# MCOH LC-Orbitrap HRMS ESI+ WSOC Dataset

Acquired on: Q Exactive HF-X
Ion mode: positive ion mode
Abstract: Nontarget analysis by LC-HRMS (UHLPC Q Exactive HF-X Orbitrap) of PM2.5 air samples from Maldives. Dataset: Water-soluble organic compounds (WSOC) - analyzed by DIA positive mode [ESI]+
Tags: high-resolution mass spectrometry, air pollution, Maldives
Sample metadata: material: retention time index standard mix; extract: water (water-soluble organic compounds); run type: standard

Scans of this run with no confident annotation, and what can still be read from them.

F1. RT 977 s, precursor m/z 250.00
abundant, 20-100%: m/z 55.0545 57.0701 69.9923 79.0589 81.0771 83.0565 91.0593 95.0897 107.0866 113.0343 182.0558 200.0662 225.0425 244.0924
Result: Reads as siloxane background ion. This scan alone may not settle the call. (p = 0.93)

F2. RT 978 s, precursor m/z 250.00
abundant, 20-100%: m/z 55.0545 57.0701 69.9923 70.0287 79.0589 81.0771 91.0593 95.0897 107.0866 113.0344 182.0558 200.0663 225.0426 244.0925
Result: Reads as siloxane background ion. This scan alone may not settle the call. (p = 0.93)

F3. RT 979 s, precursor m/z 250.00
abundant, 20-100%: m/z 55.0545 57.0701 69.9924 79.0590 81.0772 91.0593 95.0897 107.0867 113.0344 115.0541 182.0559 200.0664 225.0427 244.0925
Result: Reads as siloxane background ion. This scan alone may not settle the call. (p = 0.93)
